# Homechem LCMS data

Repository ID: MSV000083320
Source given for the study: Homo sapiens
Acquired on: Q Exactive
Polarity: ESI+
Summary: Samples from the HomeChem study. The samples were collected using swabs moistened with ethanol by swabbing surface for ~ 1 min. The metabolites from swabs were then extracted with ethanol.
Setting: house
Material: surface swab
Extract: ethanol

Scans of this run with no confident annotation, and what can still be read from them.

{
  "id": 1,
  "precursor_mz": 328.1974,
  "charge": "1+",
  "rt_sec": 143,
  "peak_list": [[89.060, 999, "C4H9O2+"], [133.086, 568, "C6H13O3+"], [177.112, 151, "C8H17O4+"], [205.108, 43], [283.176, 389, "C12H27O7+"], [311.171, 77, "C13H27O8+"]]
}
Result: Likely O=COCCOCCOCCOCCOCCOCCO (C13H26O8, [M+NH4]+). Class: Carboxylic acids and derivatives. Estimated probability 0.73.
Chance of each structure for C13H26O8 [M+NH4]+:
  73% O=COCCOCCOCCOCCOCCOCCO
  27% not listed

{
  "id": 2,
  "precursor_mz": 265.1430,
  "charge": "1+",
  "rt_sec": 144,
  "peak_list": [[95.049, 166, "C6H7O+"], [99.044, 217, "C5H7O2+"], [105.070, 210, "C8H9+"], [109.065, 202, "C7H9O+"], [119.086, 298, "C9H11+"], [121.065, 195, "C8H9O+"], [135.080, 324], [145.101, 179, "C11H13+"], [147.081, 269, "C10H11O+"], [159.081, 199, "C11H11O+"], [159.117, 282, "C12H15+"], [161.096, 258, "C11H13O+"], [165.091, 196, "C10H13O2+"], [175.076, 244, "C11H11O2+"], [175.112, 175, "C12H15O+"], [187.112, 323, "C13H15O+"], [189.091, 193, "C12H13O2+"], [201.128, 257, "C14H17O+"], [205.122, 271, "C13H17O2+"], [229.122, 178, "C15H17O2+"], [247.133, 369, "C15H19O3+"], [265.143, 999, "precursor"]]
}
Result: Ion formula C15H21O4+; adduct and structure open. This scan alone may not settle the call. Estimated probability 0.97.

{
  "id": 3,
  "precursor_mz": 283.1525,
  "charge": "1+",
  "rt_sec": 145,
  "peak_list": [[89.060, 30, "C4H9O2+"], [99.044, 12, "C5H7O2+"], [133.086, 11, "C6H13O3+"], [265.141, 213, "C13H22NaO4+"], [283.152, 999, "precursor"]]
}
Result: C13H24NaO5+; most likely C13H24O5 as [M+Na]+. No structure assigned. Estimated probability 0.81.

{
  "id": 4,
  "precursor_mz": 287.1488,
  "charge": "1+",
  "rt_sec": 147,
  "peak_list": [[85.065, 64, "C5H9O+"], [87.044, 68, "C4H7O2+"], [99.044, 225, "C5H7O2+"], [107.049, 369, "C7H7O+"], [135.081, 174], [163.076, 372], [167.071, 999, "C9H11O3+"], [193.086, 51, "C11H13O3+"], [195.102, 280, "C11H15O3+"], [211.097, 43, "C11H15O4+"], [213.112, 216, "C11H17O4+"]]
}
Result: [M+H]+ of C14H22O6; best candidate, uncertain: COc1cc(CCCO)cc(OC)c1OC(CO)CO. Class: Benzene and substituted derivatives. Estimated probability 0.66.
Chance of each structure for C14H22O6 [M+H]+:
  66% COc1cc(CCCO)cc(OC)c1OC(CO)CO
  34% not listed

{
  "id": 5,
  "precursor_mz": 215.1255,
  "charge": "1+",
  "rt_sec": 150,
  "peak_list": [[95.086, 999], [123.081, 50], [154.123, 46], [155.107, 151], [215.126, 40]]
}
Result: Unassigned.

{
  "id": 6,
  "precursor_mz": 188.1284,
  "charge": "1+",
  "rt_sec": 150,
  "peak_list": [[79.054, 85, "C6H7+"], [81.070, 44, "C6H9+"], [83.086, 139, "C6H11+"], [93.070, 44, "C7H9+"], [97.101, 333, "C7H13+"], [100.112, 42, "C6H14N+"], [107.086, 369, "C8H11+"], [124.113, 136, "C8H14N+"], [125.096, 430], [129.091, 56, "C7H13O2+"], [130.123, 40, "C7H16NO+"], [132.081, 40], [135.081, 235], [142.123, 235, "C8H16NO+"], [152.107, 97, "C9H14NO+"], [153.091, 219, "C9H13O2+"], [160.085, 61], [160.121, 41], [170.060, 40], [170.118, 999, "C9H16NO2+"], [188.128, 217, "precursor"]]
}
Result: [M+H]+ of C9H17NO3; best candidate, uncertain: 9-amino-9-oxononanoic acid, NC(=O)CCCCCCCC(=O)O. Estimated probability 0.52.
Chance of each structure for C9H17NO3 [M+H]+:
  52% 9-amino-9-oxononanoic acid, NC(=O)CCCCCCCC(=O)O
  7% 8-amino-7-oxononanoic acid, CC(N)C(=O)CCCCCC(=O)O
  5% 8-amino-2-methyl-8-oxooctanoic acid, CC(CCCCCC(N)=O)C(=O)O
  36% not listed

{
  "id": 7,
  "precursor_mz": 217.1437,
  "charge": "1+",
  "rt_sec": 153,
  "peak_list": [[79.055, 403, "C6H7+"], [81.070, 253, "C6H9+"], [83.049, 48, "C5H7O+"], [83.086, 336, "C6H11+"], [95.086, 50, "C7H11+"], [97.101, 999, "C7H13+"], [105.070, 55, "C8H9+"], [107.086, 376, "C8H11+"], [111.092, 48], [125.096, 485], [143.086, 48], [143.107, 44, "C8H15O2+"], [157.065, 352], [157.101, 65], [159.081, 98], [159.117, 47], [171.117, 68], [175.112, 87], [199.112, 69], [217.143, 854, "precursor"]]
}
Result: A weak lead: MG 8:0;O, C11H22O5, [M+H-H2O]+. Estimated probability 0.70.

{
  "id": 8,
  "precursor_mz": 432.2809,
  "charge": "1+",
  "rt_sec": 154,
  "peak_list": [[87.044, 53, "C4H7O2+"], [89.060, 999, "C4H9O2+"], [133.086, 501, "C6H13O3+"], [177.112, 126, "C8H17O4+"], [415.254, 132, "C18H39O10+"]]
}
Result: Likely Nonaethylene glycol, OCCOCCOCCOCCOCCOCCOCCOCCOCCO (C18H38O10, [M+NH4]+). Estimated probability 0.88.
Chance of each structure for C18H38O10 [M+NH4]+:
  88% Nonaethylene glycol, OCCOCCOCCOCCOCCOCCOCCOCCOCCO
  12% not listed

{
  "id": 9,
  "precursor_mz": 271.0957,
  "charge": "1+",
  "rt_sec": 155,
  "peak_list": [[91.054, 128, "C7H7+"], [99.044, 289, "C5H7O2+"], [107.049, 87, "C7H7O+"], [119.049, 169, "C8H7O+"], [137.060, 104, "C8H9O2+"], [153.070, 228, "C12H9+"], [155.086, 214, "C12H11+"], [165.070, 751, "C13H9+"], [181.065, 128, "C13H9O+"], [182.073, 77], [183.081, 750, "C13H11O+"], [193.064, 270, "C14H9O+"], [207.045, 87], [210.068, 77], [211.076, 790, "C14H11O2+"], [212.084, 80, "C14H12O2+•"], [221.060, 231, "C15H9O2+"], [228.079, 76], [239.071, 152, "C15H11O3+"], [242.094, 98, "C15H14O3+•"], [243.102, 91, "C15H15O3+"], [271.097, 999, "precursor"]]
}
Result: [M+H]+ of C16H14O4; a weak lead is COc1cc(C=Cc2ccc(O)c(C=O)c2)ccc1O or something close to it. Class: Stilbenes. Estimated probability 0.50.
Chance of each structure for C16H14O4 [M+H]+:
  12% COc1cc(C=Cc2ccc(O)c(C=O)c2)ccc1O
  5% COc1cc(C=Cc2ccc(O)cc2)cc(C=O)c1O (in silico)
  83% not listed

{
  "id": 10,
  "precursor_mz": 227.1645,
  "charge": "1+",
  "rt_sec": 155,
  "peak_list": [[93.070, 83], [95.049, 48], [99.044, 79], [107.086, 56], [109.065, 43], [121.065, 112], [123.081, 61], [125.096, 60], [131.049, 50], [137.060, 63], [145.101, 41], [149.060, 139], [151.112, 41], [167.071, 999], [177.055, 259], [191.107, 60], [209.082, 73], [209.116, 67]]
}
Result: Ion formula C13H23O3+; adduct and structure open. This scan alone may not settle the call. Some main peaks are unassigned, so the spectrum may be mixed.

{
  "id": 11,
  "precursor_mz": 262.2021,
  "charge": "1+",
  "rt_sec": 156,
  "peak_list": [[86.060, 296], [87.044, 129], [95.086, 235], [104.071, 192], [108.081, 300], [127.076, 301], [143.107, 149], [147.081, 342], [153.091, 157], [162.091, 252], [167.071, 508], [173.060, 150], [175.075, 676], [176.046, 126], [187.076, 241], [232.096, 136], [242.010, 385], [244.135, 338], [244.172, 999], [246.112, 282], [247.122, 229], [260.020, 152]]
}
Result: Best ion formula, uncertain: C13H28NO4+. This scan alone may not settle the call.

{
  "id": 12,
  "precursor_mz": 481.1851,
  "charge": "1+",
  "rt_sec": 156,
  "peak_list": [[137.060, 999, "C8H9O2+"], [237.092, 44, "C16H13O2+"], [265.086, 218, "C17H13O3+"], [267.101, 42, "C17H15O3+"], [285.112, 109, "C17H17O4+"], [297.113, 227, "C18H17O4+"], [315.123, 127, "C18H19O5+"]]
}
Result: Best ion formula, uncertain: C27H29O8+. Estimated probability 0.86.

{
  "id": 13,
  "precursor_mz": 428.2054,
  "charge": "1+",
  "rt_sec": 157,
  "peak_list": [[86.097, 168, "C5H12N+"], [104.107, 709, "C5H14NO+"], [125.000, 58, "C2H6O4P+"], [184.074, 999, "C5H15NO4P+"], [410.194, 60, "C17H33NO8P+"], [428.204, 211, "precursor"]]
}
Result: Likely the lipid LPC 9:1;O2 (C17H34NO9P, [M+H]+). Estimated probability 0.78.

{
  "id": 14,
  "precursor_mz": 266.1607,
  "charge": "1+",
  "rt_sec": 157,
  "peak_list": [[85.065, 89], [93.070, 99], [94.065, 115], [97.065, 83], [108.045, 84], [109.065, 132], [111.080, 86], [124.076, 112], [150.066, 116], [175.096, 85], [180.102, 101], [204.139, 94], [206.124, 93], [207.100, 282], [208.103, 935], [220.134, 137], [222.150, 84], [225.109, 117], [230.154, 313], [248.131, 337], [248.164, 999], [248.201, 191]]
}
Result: Ion formula C11H24NO6+; adduct and structure open. This ion alone may not settle the call.

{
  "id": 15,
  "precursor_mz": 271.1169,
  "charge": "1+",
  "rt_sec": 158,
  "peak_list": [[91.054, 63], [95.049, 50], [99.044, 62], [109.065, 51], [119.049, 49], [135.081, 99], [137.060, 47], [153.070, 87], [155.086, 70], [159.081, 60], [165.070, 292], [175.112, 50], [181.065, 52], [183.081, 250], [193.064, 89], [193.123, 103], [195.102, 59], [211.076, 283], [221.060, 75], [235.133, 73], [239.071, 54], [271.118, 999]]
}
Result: Losses from the precursor: C6H10O5 to 109.065. Low-mass fragments fit 155.086 C12H11+, 109.065 C7H9O+, 99.044 C5H7O2+, 95.049 C6H7O+, 91.054 C7H7+. Possible markers: 91.054 (benzyl or tropylium).

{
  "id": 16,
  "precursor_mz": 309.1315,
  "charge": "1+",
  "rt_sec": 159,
  "peak_list": [[95.049, 23, "C6H7O+"], [99.044, 31, "C5H7O2+"], [107.086, 19, "C8H11+"], [109.065, 26, "C7H9O+"], [111.081, 20, "C7H11O+"], [123.081, 25], [125.060, 18, "C7H9O2+"], [125.096, 27], [127.112, 18, "C8H15O+"], [135.081, 23], [139.075, 24, "C8H11O2+"], [163.112, 20, "C11H15O+"], [165.092, 18, "C10H13O2+"], [205.122, 26, "C13H17O2+"], [219.063, 34, "C10H12NaO4+"], [234.087, 429, "C11H15NaO4+•"], [251.128, 18, "C14H19O4+"], [278.113, 17], [291.159, 24], [291.199, 21], [309.131, 999, "precursor"]]
}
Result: [M+Na]+ of C14H22O6; best candidate, uncertain: COc1cc(CCCO)cc(OC)c1OC(CO)CO. Class: Benzene and substituted derivatives. Estimated probability 0.52.
Chance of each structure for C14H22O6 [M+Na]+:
  52% COc1cc(CCCO)cc(OC)c1OC(CO)CO
  48% not listed

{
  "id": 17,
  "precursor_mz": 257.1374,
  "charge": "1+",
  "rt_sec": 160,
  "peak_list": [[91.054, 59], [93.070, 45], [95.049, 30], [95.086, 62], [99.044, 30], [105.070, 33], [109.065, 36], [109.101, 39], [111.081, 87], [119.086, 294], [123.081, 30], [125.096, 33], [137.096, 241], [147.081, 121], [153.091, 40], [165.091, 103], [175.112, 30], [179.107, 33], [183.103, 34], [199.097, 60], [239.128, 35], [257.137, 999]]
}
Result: Low-mass fragments fit 137.096 C9H13O+, 119.086 C9H11+, 111.081 C7H11O+, 109.101 C8H13+, 105.070 C8H9+, 99.044 C5H7O2+, 95.086 C7H11+, 93.070 C7H9+, 91.054 C7H7+. Possible markers: 91.054 (benzyl or tropylium). Tentative formulas, best first: C11H22NaO5+ (score 0.11, explains 93%).

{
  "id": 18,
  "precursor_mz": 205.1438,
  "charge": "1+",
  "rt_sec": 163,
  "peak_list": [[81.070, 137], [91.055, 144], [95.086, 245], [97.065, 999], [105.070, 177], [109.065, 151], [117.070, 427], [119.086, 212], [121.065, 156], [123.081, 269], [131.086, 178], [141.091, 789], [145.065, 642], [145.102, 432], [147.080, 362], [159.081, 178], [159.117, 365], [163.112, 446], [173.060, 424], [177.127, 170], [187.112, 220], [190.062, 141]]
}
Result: C10H21O4+; most likely C10H20O4 as [M+H]+. No structure assigned.

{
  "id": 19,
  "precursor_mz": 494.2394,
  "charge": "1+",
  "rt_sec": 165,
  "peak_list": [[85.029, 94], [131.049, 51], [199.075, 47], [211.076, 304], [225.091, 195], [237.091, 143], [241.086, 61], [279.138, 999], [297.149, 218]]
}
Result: C25H36NO9+; most likely C25H32O9 as [M+NH4]+. No structure assigned. Some main peaks are unassigned, so the spectrum may be mixed.

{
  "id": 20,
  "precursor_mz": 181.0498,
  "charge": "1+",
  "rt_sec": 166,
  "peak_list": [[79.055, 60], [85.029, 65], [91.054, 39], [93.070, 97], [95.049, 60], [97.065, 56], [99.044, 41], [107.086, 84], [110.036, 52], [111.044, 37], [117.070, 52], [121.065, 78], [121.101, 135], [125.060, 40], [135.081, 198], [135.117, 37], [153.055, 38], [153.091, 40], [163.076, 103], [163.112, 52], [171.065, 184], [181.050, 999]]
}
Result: Ion formula C9H9O4+; adduct and structure open. Possibly formed in the source.

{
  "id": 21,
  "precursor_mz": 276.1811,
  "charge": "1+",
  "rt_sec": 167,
  "peak_list": [[93.070, 53, "C7H9+"], [95.085, 103, "C7H11+"], [99.044, 57, "C5H7O2+"], [104.071, 143, "C4H10NO2+"], [109.101, 130, "C8H13+"], [110.105, 68], [126.128, 56, "C8H16N+"], [138.127, 68, "C9H16N+"], [142.123, 95, "C8H16NO+"], [168.138, 94, "C10H18NO+"], [172.133, 71, "C9H18NO2+"], [174.120, 68], [176.106, 67, "C11H14NO+"], [184.133, 176, "C10H18NO2+"], [189.127, 60], [190.131, 166], [194.118, 253, "C11H16NO2+"], [198.149, 111, "C11H20NO2+"], [215.128, 97, "C11H19O4+"], [216.160, 999, "C11H22NO3+"], [258.166, 147], [276.182, 656, "precursor"]]
}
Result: C13H26NO5+; most likely C13H25NO5 as [M+H]+. No structure assigned. Estimated probability 0.84.

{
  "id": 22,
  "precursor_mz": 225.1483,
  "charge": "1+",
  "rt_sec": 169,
  "peak_list": [[95.049, 485, "C6H7O+"], [97.065, 289, "C6H9O+"], [99.044, 999, "C5H7O2+"], [105.070, 259, "C8H9+"], [107.049, 333, "C7H7O+"], [107.086, 344, "C8H11+"], [109.065, 410, "C7H9O+"], [111.081, 222, "C7H11O+"], [119.086, 391, "C9H11+"], [123.081, 401], [125.096, 640], [133.101, 286, "C10H13+"], [147.117, 238, "C11H15+"], [149.096, 570, "C10H13O+"], [161.096, 691, "C11H13O+"], [167.107, 279, "C10H15O2+"], [171.081, 337], [179.107, 731, "C11H15O2+"], [189.091, 862], [189.127, 227, "C13H17O+"], [207.102, 674], [207.138, 494, "C13H19O2+"]]
}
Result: C13H21O3+; most likely C13H20O3 as [M+H]+. No structure assigned. Estimated probability 0.89.
